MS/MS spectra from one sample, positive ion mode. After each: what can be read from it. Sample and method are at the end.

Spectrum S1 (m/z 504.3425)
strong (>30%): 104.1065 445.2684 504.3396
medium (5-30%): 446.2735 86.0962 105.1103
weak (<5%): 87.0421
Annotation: Main product ions: 445.2684 C21H43NaO6P+, 104.1065 C5H14NO+, 86.0962 C5H12N+. A weak lead: LPC O-16:0, C24H52NO6P, [M+Na]+. Estimated probability 0.63. Retention time: 192 s.

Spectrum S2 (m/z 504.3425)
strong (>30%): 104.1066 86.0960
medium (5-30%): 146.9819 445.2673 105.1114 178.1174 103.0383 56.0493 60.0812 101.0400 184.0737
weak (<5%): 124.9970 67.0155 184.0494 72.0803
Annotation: Peaks explained: 445.2673 C21H43NaO6P+, 146.9819 C2H5NaO4P+, 104.1066 C5H14NO+, 86.0960 C5H12N+. Likely the lipid LPC O-16:0 (C24H52NO6P, [M+Na]+). Estimated probability 0.72. Retention time: 192 s.

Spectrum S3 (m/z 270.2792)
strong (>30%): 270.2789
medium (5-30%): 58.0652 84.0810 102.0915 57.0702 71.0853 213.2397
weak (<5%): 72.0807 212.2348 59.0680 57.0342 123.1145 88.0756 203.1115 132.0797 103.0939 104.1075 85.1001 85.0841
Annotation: Fragments: 102.0915 C5H12NO+, 84.0810 C5H10N+, 58.0652 C3H8N+. C17H36NO+; most likely C17H36NO as [M]+. No structure assigned. Estimated probability 0.88. Retention time: 190 s.
Candidates for C17H36NO [M]+, with the chance of each: 0.27 dodecyl-[(E)-3-hydroxyprop-1-enyl]-dimethylazanium, CCCCCCCCCCCC[N+](C)(C)C=CCO | 0.10 dodecyl-dimethyl-(oxiran-2-ylmethyl)azanium, CCCCCCCCCCCC[N+](C)(C)CC1CO1 | 0.04 dodecyl-dimethyl-(2-oxopropyl)azanium, CCCCCCCCCCCC[N+](C)(C)CC(C)=O | 0.59 none of these

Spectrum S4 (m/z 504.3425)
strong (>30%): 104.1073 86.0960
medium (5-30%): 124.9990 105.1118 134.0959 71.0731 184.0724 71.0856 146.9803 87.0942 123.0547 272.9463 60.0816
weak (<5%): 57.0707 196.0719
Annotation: Main product ions: 134.0959 C9H12N+, 104.1073 C5H14NO+, 86.0960 C5H12N+, 71.0856 C5H11+, 60.0816 C3H10N+, 57.0707 C4H9+. Likely the lipid LPC O-16:0 (C24H52NO6P, [M+Na]+). Estimated probability 0.72. Retention time: 189 s.

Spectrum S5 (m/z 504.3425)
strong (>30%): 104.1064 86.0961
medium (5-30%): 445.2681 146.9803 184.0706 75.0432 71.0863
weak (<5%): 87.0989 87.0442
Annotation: Assigned ions: 445.2681 C21H43NaO6P+, 104.1064 C5H14NO+, 86.0961 C5H12N+. A weak lead: LPC O-16:0, C24H52NO6P, [M+Na]+. Estimated probability 0.55. Retention time: 191 s.

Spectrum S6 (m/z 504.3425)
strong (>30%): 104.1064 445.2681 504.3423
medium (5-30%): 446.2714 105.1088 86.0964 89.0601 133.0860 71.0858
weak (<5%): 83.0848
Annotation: A weak lead: LPC O-16:0, C24H52NO6P, [M+Na]+. Estimated probability 0.62. Retention time: 190 s.

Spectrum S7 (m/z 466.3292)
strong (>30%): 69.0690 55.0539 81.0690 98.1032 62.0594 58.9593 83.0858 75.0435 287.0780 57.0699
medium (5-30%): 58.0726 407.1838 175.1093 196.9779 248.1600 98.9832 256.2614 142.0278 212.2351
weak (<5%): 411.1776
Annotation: Assigned ions: 69.0690 C5H9+, 55.0539 C4H7+. Tentative composition C23H49NO6P+. Estimated probability 0.72. Retention time: 195 s.

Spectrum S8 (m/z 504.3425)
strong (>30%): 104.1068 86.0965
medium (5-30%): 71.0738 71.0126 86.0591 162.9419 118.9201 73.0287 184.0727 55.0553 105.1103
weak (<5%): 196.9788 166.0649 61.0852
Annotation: Likely the lipid LPC O-16:0 (C24H52NO6P, [M+Na]+). Estimated probability 0.71. Retention time: 192 s.

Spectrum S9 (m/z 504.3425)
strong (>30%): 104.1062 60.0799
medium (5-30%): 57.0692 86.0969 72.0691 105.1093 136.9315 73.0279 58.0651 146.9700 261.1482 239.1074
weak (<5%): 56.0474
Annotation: Main product ions: 104.1062 C5H14NO+, 86.0969 C5H12N+, 73.0279 C3H5O2+, 60.0799 C3H10N+, 58.0651 C3H8N+, 57.0692 C4H9+. Likely the lipid LPC O-16:0 (C24H52NO6P, [M+Na]+). Estimated probability 0.71. Retention time: 193 s.

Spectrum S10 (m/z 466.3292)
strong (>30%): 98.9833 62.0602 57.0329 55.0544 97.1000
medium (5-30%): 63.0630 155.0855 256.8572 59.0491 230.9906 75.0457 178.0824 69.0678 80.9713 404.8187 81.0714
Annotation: Peaks explained: 98.9833 H4O4P+, 62.0602 C2H8NO+. Tentative composition C23H49NO6P+. Estimated probability 0.75. Retention time: 194 s.

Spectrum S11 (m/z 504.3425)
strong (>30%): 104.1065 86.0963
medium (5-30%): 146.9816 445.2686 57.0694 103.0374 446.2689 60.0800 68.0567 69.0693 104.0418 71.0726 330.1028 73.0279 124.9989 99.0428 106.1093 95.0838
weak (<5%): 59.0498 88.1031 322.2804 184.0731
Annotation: Fragment formulas: 104.1065 C5H14NO+, 86.0963 C5H12N+. A weak lead: LPC O-16:0, C24H52NO6P, [M+Na]+. Estimated probability 0.54. Retention time: 189 s.

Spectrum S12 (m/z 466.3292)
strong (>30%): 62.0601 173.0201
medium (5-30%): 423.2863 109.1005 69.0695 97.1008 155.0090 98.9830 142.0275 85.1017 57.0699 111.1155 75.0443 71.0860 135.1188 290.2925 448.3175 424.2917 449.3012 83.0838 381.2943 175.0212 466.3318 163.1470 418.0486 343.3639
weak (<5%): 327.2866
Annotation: Assigned ions: 423.2863 C21H44O6P+, 173.0201 C3H10O6P+, 62.0601 C2H8NO+. C23H49NO6P+; most likely C23H48NO6P as [M+H]+. No structure assigned. Class: Glycerophospholipids. Estimated probability 0.95. Retention time: 195 s.

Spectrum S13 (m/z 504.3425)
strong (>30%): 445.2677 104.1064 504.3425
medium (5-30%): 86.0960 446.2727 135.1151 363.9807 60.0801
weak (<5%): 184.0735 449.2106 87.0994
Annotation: Fragment formulas: 445.2677 C21H43NaO6P+, 104.1064 C5H14NO+. A weak lead: LPC O-16:0, C24H52NO6P, [M+Na]+. Estimated probability 0.63. Retention time: 193 s.

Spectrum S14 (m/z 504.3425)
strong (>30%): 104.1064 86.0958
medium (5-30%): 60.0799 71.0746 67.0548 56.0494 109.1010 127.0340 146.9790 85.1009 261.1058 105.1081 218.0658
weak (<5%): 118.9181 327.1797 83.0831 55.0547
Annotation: Fragment formulas: 109.1010 C8H13+, 104.1064 C5H14NO+, 86.0958 C5H12N+, 67.0548 C5H7+, 60.0799 C3H10N+, 56.0494 C3H6N+. Likely the lipid LPC O-16:0 (C24H52NO6P, [M+Na]+). Estimated probability 0.72. Retention time: 191 s.

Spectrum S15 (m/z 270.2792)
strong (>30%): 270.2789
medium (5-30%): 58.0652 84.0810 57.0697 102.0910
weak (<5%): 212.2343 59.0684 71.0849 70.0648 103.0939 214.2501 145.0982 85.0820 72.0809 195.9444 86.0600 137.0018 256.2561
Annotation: Assigned ions: 84.0810 C5H10N+, 58.0652 C3H8N+. C17H36NO+; most likely C17H36NO as [M]+. No structure assigned. Estimated probability 0.88. Retention time: 189 s.
Candidates for C17H36NO [M]+, with the chance of each: 0.27 dodecyl-[(E)-3-hydroxyprop-1-enyl]-dimethylazanium, CCCCCCCCCCCC[N+](C)(C)C=CCO | 0.10 dodecyl-dimethyl-(oxiran-2-ylmethyl)azanium, CCCCCCCCCCCC[N+](C)(C)CC1CO1 | 0.04 dodecyl-dimethyl-(2-oxopropyl)azanium, CCCCCCCCCCCC[N+](C)(C)CC(C)=O | 0.59 none of these

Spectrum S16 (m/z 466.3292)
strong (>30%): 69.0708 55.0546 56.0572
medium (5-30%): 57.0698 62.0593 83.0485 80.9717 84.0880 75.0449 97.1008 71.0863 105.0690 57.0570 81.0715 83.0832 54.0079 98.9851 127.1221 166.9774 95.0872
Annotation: Peaks explained: 69.0708 C5H9+, 55.0546 C4H7+. Tentative composition C23H49NO6P+. Estimated probability 0.51. Retention time: 195 s.
Candidates for C23H48NO6P [M+H]+, with the chance of each: 0.06 CCCCCCCCCCC(N)(CCCCCCCC)COP(=O)(O)OCCC(=O)O | 0.04 5-amino-5-octyl-4-phosphonooxypentadecanoic acid, CCCCCCCCCCC(N)(CCCCCCCC)C(CCC(=O)O)OP(=O)(O)O | 0.90 none of these

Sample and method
Source: Tunicata
Instrument: 6545 Q-TOF LC/MS
Preparation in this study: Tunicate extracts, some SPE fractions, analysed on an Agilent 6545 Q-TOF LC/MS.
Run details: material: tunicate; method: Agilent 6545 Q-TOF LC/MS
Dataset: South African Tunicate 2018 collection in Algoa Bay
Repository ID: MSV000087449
